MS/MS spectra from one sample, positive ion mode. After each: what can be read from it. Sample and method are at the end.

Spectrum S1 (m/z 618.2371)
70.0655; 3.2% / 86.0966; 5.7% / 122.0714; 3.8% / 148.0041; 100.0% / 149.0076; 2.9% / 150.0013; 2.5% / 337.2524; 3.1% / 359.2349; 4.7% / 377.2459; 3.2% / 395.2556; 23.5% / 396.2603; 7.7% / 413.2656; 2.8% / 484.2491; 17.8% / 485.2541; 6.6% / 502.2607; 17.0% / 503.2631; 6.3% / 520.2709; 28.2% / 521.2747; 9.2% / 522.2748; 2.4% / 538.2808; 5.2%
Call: Tentatively 3-Sulfocholyltaurine, CC(CCC(=O)NCCS(=O)(=O)O)C1CCC2C3C(O)CC4CC(OS(=O)(=O)O)CCC4(C)C3CC(O)C12C or a related isomer (C26H45NO10S2, [M+Na]+). Class: Steroids and steroid derivatives. Retention time: 212 s.
Candidates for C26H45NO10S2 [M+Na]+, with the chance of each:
0.14 3-Sulfocholyltaurine, CC(CCC(=O)NCCS(=O)(=O)O)C1CCC2C3C(O)CC4CC(OS(=O)(=O)O)CCC4(C)C3CC(O)C12C
0.09 CC(CCC(=O)NCCS(=O)(=O)O)C1CCC2C3C(OS(=O)(=O)O)CC4CC(O)CCC4(C)C3CC(O)C12C
0.07 CC(CCC(=O)NCCS(=O)(=O)O)C1CCC2C3C(OS(=O)(=O)O)C(O)C4CC(O)CCC4(C)C3CCC12C
0.70 something else
Peak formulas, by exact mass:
538.2808 C26H45NNaO7S+ (loss of SO3)
520.2709 C26H43NNaO6S+ (loss of H2O4S)
86.0966 C5H12N+

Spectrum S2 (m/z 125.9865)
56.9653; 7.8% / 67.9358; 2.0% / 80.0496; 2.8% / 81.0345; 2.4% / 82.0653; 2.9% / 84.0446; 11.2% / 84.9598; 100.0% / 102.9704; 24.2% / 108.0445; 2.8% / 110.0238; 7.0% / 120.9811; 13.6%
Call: Probably not a sample metabolite as such: calcium adduct ion, CaC3H4NO2+. Retention time: 215 s.

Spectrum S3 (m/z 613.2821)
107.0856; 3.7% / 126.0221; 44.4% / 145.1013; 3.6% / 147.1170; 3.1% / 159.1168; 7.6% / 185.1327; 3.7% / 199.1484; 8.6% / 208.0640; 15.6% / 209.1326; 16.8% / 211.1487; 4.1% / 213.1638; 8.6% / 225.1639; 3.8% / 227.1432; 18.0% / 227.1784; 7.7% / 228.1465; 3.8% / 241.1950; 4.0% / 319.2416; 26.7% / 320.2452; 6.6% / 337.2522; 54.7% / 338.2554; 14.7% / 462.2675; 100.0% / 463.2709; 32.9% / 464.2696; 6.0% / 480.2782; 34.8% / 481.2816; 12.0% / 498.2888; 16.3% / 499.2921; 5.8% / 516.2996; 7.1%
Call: Tentatively 3-Sulfocholyltaurine, CC(CCC(=O)NCCS(=O)(=O)O)C1CCC2C3C(O)CC4CC(OS(=O)(=O)O)CCC4(C)C3CC(O)C12C or a related isomer (C26H45NO10S2, [M+NH4]+). Class: Steroids and steroid derivatives. Retention time: 215 s.
Candidates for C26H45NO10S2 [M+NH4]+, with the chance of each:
0.28 3-Sulfocholyltaurine, CC(CCC(=O)NCCS(=O)(=O)O)C1CCC2C3C(O)CC4CC(OS(=O)(=O)O)CCC4(C)C3CC(O)C12C
0.14 CC(CCC(=O)NCCS(=O)(=O)O)C1CCC2C3C(OS(=O)(=O)O)CC4CC(O)CCC4(C)C3CC(O)C12C
0.03 CC(CCC(=O)NCCS(=O)(=O)O)C1CCC2C3C(O)CC4CC(O)CCC4(C)C3CC(OS(=O)(=O)O)C12C (in silico)
0.55 something else
Peak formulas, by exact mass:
516.2996 C26H46NO7S+ (loss of H3NO3S)
480.2782 C22H42NO10+
462.2675 C22H40NO9+
241.1950 C18H25+
227.1784 C17H23+
227.1432 C16H19O+
213.1638 C16H21+
211.1487 C16H19+
208.0640 C7H14NO4S+
199.1484 C15H19+
159.1168 C12H15+
126.0221 C2H8NO3S+

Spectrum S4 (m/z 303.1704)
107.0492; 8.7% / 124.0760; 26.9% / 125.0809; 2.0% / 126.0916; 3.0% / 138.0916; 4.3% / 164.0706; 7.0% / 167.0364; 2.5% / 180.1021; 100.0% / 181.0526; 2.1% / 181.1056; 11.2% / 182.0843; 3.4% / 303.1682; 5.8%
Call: Ion C17H23N2O3+, likely [M+H]+ of C17H22N2O3; structure open. Retention time: 217 s.
Peak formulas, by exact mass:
303.1682 precursor
180.1021 C10H14NO2+
164.0706 C9H10NO2+
138.0916 C8H12NO+
124.0760 C7H10NO+
107.0492 C7H7O+

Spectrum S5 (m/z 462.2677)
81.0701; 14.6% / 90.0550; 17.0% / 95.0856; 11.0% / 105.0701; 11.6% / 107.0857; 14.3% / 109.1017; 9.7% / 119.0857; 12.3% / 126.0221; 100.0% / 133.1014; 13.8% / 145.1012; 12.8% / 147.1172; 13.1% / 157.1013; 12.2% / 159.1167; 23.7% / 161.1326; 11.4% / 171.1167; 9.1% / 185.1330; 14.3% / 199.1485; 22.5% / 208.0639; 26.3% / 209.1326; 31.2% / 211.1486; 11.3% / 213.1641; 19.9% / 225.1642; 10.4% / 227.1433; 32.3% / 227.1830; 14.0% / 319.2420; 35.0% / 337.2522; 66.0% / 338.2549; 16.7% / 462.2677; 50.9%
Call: Best ion formula, uncertain: C26H40NO4S+. Retention time: 219 s.
Peak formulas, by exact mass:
462.2677 precursor
337.2522 C24H33O+
319.2420 C24H31+
227.1830 C14H27S+
227.1433 C16H19O+
225.1642 C17H21+
213.1641 C16H21+
211.1486 C16H19+
209.1326 C16H17+
208.0639 C7H14NO4S+
199.1485 C15H19+
185.1330 C14H17+
171.1167 C13H15+
161.1326 C12H17+
159.1167 C12H15+
157.1013 C12H13+
147.1172 C11H15+
145.1012 C11H13+
133.1014 C10H13+
126.0221 C2H8NO3S+
119.0857 C9H11+
109.1017 C8H13+
107.0857 C8H11+
105.0701 C8H9+
95.0856 C7H11+
90.0550 C3H8NO2+
81.0701 C6H9+

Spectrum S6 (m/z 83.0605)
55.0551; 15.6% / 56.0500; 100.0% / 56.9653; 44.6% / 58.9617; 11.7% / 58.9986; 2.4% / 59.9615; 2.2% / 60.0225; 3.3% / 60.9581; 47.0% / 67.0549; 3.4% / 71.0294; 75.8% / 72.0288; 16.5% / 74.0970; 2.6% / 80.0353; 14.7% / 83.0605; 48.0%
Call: The ion is C4H7N2+. A better scan would help confirm this. Much of the strong signal is not assigned to this ion. Retention time: 224 s.

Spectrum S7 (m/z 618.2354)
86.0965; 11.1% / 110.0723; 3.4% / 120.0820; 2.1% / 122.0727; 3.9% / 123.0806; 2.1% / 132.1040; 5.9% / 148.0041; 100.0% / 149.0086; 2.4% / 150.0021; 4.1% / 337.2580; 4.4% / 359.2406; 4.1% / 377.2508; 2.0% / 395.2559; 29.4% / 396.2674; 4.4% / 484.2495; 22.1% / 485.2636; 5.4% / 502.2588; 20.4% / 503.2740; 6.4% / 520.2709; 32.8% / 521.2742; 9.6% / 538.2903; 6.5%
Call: Tentatively 3-Sulfocholyltaurine, CC(CCC(=O)NCCS(=O)(=O)O)C1CCC2C3C(O)CC4CC(OS(=O)(=O)O)CCC4(C)C3CC(O)C12C or a related isomer (C26H45NO10S2, [M+Na]+). Class: Steroids and steroid derivatives. Retention time: 224 s.
Candidates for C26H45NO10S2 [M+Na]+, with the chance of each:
0.14 3-Sulfocholyltaurine, CC(CCC(=O)NCCS(=O)(=O)O)C1CCC2C3C(O)CC4CC(OS(=O)(=O)O)CCC4(C)C3CC(O)C12C
0.09 CC(CCC(=O)NCCS(=O)(=O)O)C1CCC2C3C(OS(=O)(=O)O)CC4CC(O)CCC4(C)C3CC(O)C12C
0.07 CC(CCC(=O)NCCS(=O)(=O)O)C1CCC2C3C(OS(=O)(=O)O)C(O)C4CC(O)CCC4(C)C3CCC12C
0.70 something else
Peak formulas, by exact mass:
520.2709 C26H43NNaO6S+ (loss of H2O4S)
86.0965 C5H12N+

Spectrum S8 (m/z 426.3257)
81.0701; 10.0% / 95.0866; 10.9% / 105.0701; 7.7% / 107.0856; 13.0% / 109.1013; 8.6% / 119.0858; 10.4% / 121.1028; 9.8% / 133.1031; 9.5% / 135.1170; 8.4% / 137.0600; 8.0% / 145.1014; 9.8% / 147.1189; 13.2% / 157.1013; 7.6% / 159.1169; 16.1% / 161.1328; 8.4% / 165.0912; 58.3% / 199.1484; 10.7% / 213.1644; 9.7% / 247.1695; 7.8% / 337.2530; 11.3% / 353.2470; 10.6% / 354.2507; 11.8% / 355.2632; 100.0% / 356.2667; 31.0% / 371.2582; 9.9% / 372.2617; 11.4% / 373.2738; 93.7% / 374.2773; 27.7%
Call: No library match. No formula scored well. Fragments with one fitting formula: 161.1328 C12H17+, 159.1169 C12H15+, 157.1013 C12H13+, 145.1014 C11H13+, 135.1170 C10H15+, 119.0858 C9H11+, 109.1013 C8H13+, 107.0856 C8H11+, 105.0701 C8H9+, 95.0866 C7H11+, 81.0701 C6H9+. Retention time: 226 s.

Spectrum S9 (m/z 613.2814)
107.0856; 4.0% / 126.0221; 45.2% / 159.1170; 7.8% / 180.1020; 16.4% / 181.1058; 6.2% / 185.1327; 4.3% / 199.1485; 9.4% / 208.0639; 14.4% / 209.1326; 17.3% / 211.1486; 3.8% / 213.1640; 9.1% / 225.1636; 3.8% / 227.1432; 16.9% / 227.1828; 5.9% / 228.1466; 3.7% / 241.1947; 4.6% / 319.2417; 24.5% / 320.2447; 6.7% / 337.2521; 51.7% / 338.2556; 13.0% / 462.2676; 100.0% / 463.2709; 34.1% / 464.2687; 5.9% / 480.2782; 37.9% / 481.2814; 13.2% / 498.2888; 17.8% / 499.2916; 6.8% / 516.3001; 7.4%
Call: Tentatively 3-Sulfocholyltaurine, CC(CCC(=O)NCCS(=O)(=O)O)C1CCC2C3C(O)CC4CC(OS(=O)(=O)O)CCC4(C)C3CC(O)C12C or a related isomer (C26H45NO10S2, [M+NH4]+). Class: Steroids and steroid derivatives. Retention time: 226 s.
Candidates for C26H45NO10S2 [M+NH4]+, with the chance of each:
0.28 3-Sulfocholyltaurine, CC(CCC(=O)NCCS(=O)(=O)O)C1CCC2C3C(O)CC4CC(OS(=O)(=O)O)CCC4(C)C3CC(O)C12C
0.14 CC(CCC(=O)NCCS(=O)(=O)O)C1CCC2C3C(OS(=O)(=O)O)CC4CC(O)CCC4(C)C3CC(O)C12C
0.03 CC(CCC(=O)NCCS(=O)(=O)O)C1CCC2C3C(O)CC4CC(O)CCC4(C)C3CC(OS(=O)(=O)O)C12C (in silico)
0.55 something else
Peak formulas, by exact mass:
516.3001 C26H46NO7S+ (loss of H3NO3S)
480.2782 C22H42NO10+
464.2687 C22H42NO7S+
462.2676 C22H40NO9+
241.1947 C18H25+
227.1828 C14H27S+
227.1432 C16H19O+
213.1640 C16H21+
208.0639 C7H14NO4S+
199.1485 C15H19+
185.1327 C14H17+
180.1020 C10H14NO2+
159.1170 C12H15+
126.0221 C2H8NO3S+

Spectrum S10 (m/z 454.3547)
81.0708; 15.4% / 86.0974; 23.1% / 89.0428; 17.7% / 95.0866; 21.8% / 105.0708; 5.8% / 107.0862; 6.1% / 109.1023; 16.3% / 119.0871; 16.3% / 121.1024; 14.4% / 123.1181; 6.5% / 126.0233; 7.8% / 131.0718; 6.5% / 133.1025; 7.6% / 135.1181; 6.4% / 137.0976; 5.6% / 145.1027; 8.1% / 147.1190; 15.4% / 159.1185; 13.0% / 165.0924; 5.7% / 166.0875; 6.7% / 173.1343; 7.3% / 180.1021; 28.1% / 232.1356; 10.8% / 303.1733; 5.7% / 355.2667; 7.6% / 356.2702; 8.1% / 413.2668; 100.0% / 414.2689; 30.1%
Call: Best ion formula, uncertain: C26H48NO5+. A better scan would help confirm this. Much of the strong signal is not assigned to this ion. Retention time: 227 s.

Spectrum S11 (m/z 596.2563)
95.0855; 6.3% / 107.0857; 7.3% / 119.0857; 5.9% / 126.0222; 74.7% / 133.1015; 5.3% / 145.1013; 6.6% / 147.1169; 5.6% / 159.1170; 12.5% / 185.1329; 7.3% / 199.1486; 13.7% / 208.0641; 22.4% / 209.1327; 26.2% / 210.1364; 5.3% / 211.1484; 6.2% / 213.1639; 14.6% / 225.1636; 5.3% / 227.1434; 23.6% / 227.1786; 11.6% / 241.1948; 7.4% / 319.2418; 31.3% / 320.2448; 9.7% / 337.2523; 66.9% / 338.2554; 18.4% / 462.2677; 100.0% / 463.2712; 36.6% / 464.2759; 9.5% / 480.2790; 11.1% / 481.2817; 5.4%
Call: Tentatively 3-Sulfocholyltaurine, CC(CCC(=O)NCCS(=O)(=O)O)C1CCC2C3C(O)CC4CC(OS(=O)(=O)O)CCC4(C)C3CC(O)C12C or a related isomer (C26H45NO10S2, [M+H]+). Class: Steroids and steroid derivatives. Retention time: 232 s.
Candidates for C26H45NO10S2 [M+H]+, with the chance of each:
0.40 3-Sulfocholyltaurine, CC(CCC(=O)NCCS(=O)(=O)O)C1CCC2C3C(O)CC4CC(OS(=O)(=O)O)CCC4(C)C3CC(O)C12C
0.13 CC(CCC(=O)NCCS(=O)(=O)O)C1CCC2C3C(OS(=O)(=O)O)CC4CC(O)CCC4(C)C3CC(O)C12C
0.06 CC(CCC(=O)NCCS(=O)(=O)O)C1CCC2C3C(OS(=O)(=O)O)C(O)C4CC(O)CCC4(C)C3CCC12C
0.41 something else
Peak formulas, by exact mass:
462.2677 C22H40NO9+
337.2523 C24H33O+
319.2418 C24H31+
241.1948 C18H25+
227.1786 C17H23+
227.1434 C16H19O+
225.1636 C17H21+
213.1639 C16H21+
211.1484 C16H19+
209.1327 C16H17+
208.0641 C7H14NO4S+
199.1486 C15H19+
185.1329 C14H17+
159.1170 C12H15+
147.1169 C11H15+
145.1013 C11H13+
133.1015 C10H13+
126.0222 C2H8NO3S+
119.0857 C9H11+
107.0857 C8H11+
95.0855 C7H11+

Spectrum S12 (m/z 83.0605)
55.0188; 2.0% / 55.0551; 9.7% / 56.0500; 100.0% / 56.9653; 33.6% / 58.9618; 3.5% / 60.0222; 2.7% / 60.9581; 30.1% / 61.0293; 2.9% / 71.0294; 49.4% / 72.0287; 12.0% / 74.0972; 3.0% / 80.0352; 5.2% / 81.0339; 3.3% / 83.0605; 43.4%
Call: The ion is C4H7N2+. A better scan would help confirm this. Retention time: 235 s.

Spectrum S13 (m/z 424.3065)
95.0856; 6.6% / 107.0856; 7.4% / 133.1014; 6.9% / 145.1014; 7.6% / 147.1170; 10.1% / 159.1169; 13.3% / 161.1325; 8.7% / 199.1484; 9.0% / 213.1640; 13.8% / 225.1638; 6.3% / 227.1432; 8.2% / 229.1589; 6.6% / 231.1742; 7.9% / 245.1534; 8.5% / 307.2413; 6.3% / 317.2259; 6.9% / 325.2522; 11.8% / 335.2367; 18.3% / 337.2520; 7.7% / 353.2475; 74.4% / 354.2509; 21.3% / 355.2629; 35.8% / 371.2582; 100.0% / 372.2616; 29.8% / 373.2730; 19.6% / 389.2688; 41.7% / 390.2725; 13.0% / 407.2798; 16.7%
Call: Ion C24H42NO5+, likely [M+NH4]+ of C24H38O5; structure open. Class: Steroids and steroid derivatives. Retention time: 244 s.
Candidates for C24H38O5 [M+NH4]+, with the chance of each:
0.30 3-alpha-7-beta-12-keto, CC(CCC(=O)O)C1CCC2C3C(O)CC4CC(O)CCC4(C)C3CC(=O)C12C
0.11 3alpha,12beta-Dihydroxy-11-oxo-5beta-cholan-24-oic Acid, CC(CCC(=O)O)C1CCC2C3CCC4CC(O)CCC4(C)C3C(=O)C(O)C12C
0.08 3alpha,9alpha-Dihydroxy-11-oxo-5beta-cholan-24-oic Acid, CC(CCC(=O)O)C1CCC2C3CCC4CC(O)CCC4(C)C3(O)C(=O)CC12C
0.07 CC(CCC(=O)O)C1CCC2C3CCC4CC(O)CC(=O)C4(C)C3CC(O)C12C
0.06 6beta,12alpha-Dihydroxy-3-oxo-5beta-cholan-24-oic Acid, CC(CCC(=O)O)C1CCC2C3CC(O)C4CC(=O)CCC4(C)C3CC(O)C12C
0.38 something else
Peak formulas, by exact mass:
407.2798 C24H39O5+ (loss of NH3)
389.2688 C24H37O4+ (loss of H2O + NH3)
371.2582 C24H35O3+ (loss of 2 H2O + NH3)
353.2475 C24H33O2+ (loss of H9NO3)
335.2367 C24H31O+ (loss of H11NO4)
325.2522 C23H33O+ (loss of CH9NO4)
307.2413 C23H31+
231.1742 C16H23O+
229.1589 C16H21O+
227.1432 C16H19O+
225.1638 C17H21+
213.1640 C16H21+
199.1484 C15H19+
161.1325 C12H17+
159.1169 C12H15+
147.1170 C11H15+
145.1014 C11H13+
133.1014 C10H13+
107.0856 C8H11+
95.0856 C7H11+

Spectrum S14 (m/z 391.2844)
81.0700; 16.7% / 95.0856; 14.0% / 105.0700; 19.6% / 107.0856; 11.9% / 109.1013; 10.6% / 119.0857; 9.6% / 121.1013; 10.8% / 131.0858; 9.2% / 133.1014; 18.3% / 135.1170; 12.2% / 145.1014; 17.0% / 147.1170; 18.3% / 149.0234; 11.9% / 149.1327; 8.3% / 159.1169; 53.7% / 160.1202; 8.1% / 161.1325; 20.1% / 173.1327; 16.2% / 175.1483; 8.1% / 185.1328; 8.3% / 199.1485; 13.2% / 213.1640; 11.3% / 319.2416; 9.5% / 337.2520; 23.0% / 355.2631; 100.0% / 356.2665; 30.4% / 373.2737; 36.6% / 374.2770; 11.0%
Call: Likely cholic acid, CC(CCC(=O)O)C1CCC2C3C(O)CC4CC(O)CCC4(C)C3CC(O)C12C or a close isomer (C24H40O5, [M+H-H2O]+). Class: Steroids and steroid derivatives. Retention time: 244 s.
Candidates, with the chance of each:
0.35 cholic acid, CC(CCC(=O)O)C1CCC2C3C(O)CC4CC(O)CCC4(C)C3CC(O)C12C as [M+H-H2O]+
0.04 CC(CCC(=O)O)C1CCC2C3CCC4CC(O)CCC4(C)C34OC4CC12C as [M+H]+
0.04 3beta-Hydroxy-11-oxo-5beta-cholan-24-oic Acid, CC(CCC(=O)O)C1CCC2C3CCC4CC(O)CCC4(C)C3C(=O)CC12C as [M+H]+
0.04 CC(CCC(=O)O)C1CCC2C3C(O)CC4CC(O)CCC4(C)C3C(O)CC12C as [M+H-H2O]+
0.04 3alpha,12alpha,15alpha-Trihydroxy-5beta-cholan-24-oic Acid, CC(CCC(=O)O)C1CC(O)C2C3CCC4CC(O)CCC4(C)C3CC(O)C12C as [M+H-H2O]+
0.49 something else
Peak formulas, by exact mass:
373.2737 C24H37O3+ (loss of H2O)
355.2631 C24H35O2+ (loss of 2 H2O)
337.2520 C24H33O+ (loss of 3 H2O)
319.2416 C24H31+ (loss of H8O4)
213.1640 C16H21+
199.1485 C15H19+
185.1328 C14H17+
175.1483 C13H19+
173.1327 C13H17+
161.1325 C12H17+
159.1169 C12H15+
149.1327 C11H17+
149.0234 C8H5O3+
147.1170 C11H15+
145.1014 C11H13+
135.1170 C10H15+
133.1014 C10H13+
131.0858 C10H11+
121.1013 C9H13+
119.0857 C9H11+
109.1013 C8H13+
107.0856 C8H11+
105.0700 C8H9+
95.0856 C7H11+
81.0700 C6H9+

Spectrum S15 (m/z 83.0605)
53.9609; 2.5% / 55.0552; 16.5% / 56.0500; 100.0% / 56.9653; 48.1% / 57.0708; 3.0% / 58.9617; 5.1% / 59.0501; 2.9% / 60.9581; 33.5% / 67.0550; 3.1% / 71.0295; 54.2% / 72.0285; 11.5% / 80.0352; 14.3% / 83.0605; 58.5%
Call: The ion is C4H7N2+. A better scan would help confirm this. Retention time: 245 s.

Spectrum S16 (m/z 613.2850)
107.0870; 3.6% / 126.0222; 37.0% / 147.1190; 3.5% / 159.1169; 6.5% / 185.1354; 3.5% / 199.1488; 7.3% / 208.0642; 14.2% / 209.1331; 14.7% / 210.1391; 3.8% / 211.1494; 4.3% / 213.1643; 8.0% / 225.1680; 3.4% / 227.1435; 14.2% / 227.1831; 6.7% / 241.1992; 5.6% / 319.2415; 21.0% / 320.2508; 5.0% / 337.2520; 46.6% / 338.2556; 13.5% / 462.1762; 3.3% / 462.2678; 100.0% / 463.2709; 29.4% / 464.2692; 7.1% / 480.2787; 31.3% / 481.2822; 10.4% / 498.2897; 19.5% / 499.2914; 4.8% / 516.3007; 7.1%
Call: Tentatively 3-Sulfocholyltaurine, CC(CCC(=O)NCCS(=O)(=O)O)C1CCC2C3C(O)CC4CC(OS(=O)(=O)O)CCC4(C)C3CC(O)C12C or a related isomer (C26H45NO10S2, [M+NH4]+). Class: Steroids and steroid derivatives. Retention time: 247 s.
Candidates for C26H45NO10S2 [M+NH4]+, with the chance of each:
0.28 3-Sulfocholyltaurine, CC(CCC(=O)NCCS(=O)(=O)O)C1CCC2C3C(O)CC4CC(OS(=O)(=O)O)CCC4(C)C3CC(O)C12C
0.14 CC(CCC(=O)NCCS(=O)(=O)O)C1CCC2C3C(OS(=O)(=O)O)CC4CC(O)CCC4(C)C3CC(O)C12C
0.03 CC(CCC(=O)NCCS(=O)(=O)O)C1CCC2C3C(O)CC4CC(O)CCC4(C)C3CC(OS(=O)(=O)O)C12C (in silico)
0.55 something else
Peak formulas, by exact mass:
516.3007 C26H46NO7S+ (loss of H3NO3S)
498.2897 C23H48NO6S2+
464.2692 C22H42NO7S+
462.2678 C22H40NO9+
241.1992 C15H29S+
227.1831 C14H27S+
227.1435 C16H19O+
213.1643 C16H21+
211.1494 C16H19+
208.0642 C7H14NO4S+
199.1488 C15H19+
159.1169 C12H15+
126.0222 C2H8NO3S+

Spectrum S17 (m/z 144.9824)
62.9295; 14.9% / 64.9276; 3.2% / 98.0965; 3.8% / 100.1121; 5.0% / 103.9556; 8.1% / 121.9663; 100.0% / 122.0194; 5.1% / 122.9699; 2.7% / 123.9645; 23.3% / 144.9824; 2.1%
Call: Likely inorganic or metal-containing ion. Retention time: 251 s.

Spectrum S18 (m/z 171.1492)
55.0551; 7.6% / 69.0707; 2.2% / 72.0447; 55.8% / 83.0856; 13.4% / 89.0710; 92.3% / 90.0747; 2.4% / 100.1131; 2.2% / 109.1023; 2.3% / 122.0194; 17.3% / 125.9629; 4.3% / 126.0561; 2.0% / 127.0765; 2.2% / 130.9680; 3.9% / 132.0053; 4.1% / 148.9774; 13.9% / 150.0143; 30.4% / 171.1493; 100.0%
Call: Tentatively 3-Cyclohexyl-1,1-dimethylurea, CN(C)C(=O)NC1CCCCC1 (C9H18N2O, [M+H]+). Retention time: 251 s.
Candidates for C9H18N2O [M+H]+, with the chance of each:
0.62 3-Cyclohexyl-1,1-dimethylurea, CN(C)C(=O)NC1CCCCC1
0.38 something else
Peak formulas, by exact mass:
171.1493 precursor
89.0710 C3H9N2O+ (loss of C6H10)
83.0856 C6H11+ (loss of C3H8N2O)
72.0447 C3H6NO+ (loss of C6H13N)
55.0551 C4H7+

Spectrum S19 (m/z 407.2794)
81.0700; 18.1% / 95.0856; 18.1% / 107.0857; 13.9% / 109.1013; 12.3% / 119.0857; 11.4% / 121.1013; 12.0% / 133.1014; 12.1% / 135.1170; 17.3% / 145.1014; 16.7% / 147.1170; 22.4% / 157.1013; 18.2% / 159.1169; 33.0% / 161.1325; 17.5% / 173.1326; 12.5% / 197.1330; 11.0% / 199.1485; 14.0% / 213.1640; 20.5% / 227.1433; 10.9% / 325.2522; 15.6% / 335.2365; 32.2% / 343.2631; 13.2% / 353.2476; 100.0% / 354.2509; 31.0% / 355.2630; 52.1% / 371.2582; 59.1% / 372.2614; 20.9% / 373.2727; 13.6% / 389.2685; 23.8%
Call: Ion C24H39O5+, likely [M+H]+ of C24H38O5; structure open. Class: Steroids and steroid derivatives. Retention time: 253 s.
Candidates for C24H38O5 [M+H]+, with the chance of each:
0.18 3-Dehydrocholic acid, CC(CCC(=O)O)C1CCC2C3C(O)CC4CC(=O)CCC4(C)C3CC(O)C12C
0.08 6alpha,7alpha-Dihydroxy-3-oxo-5beta-cholan-24-oic Acid, CC(CCC(=O)O)C1CCC2C3C(O)C(O)C4CC(=O)CCC4(C)C3CCC12C
0.04 CC(CCC(=O)O)C1CCC2C3C(O)CC4CC(O)CCC4(C)C3C(=O)CC12C
0.03 CC(CCC(=O)O)C1CC(=O)C2C3CCC4CC(O)CCC4(C)C3CC(O)C12C
0.67 something else
Peak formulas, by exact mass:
389.2685 C24H37O4+ (loss of H2O)
371.2582 C24H35O3+ (loss of 2 H2O)
353.2476 C24H33O2+ (loss of 3 H2O)
343.2631 C23H35O2+ (loss of CH2O2 + H2O)
335.2365 C24H31O+ (loss of H8O4)
325.2522 C23H33O+ (loss of CH6O4)
213.1640 C16H21+
199.1485 C15H19+
197.1330 C15H17+
173.1326 C13H17+
161.1325 C12H17+
159.1169 C12H15+
157.1013 C12H13+
147.1170 C11H15+
145.1014 C11H13+
135.1170 C10H15+
133.1014 C10H13+
121.1013 C9H13+
119.0857 C9H11+
109.1013 C8H13+
107.0857 C8H11+
95.0856 C7H11+
81.0700 C6H9+

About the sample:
Species: Mus musculus
MS platform: Q-Exactive
Preparation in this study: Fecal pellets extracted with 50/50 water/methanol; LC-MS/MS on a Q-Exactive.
Run details: setting: On counter; treatment: room air control; cage: 11; medium: high-fat diet; material: feces; extract: 50/50 water/methanol; dose: 4 weeks; time: collection 7; latitude and longitude as deposited: 32.84 N, 117.26 W; genotype: LDLR knockout
Study: Mouse Fecal Metabolites
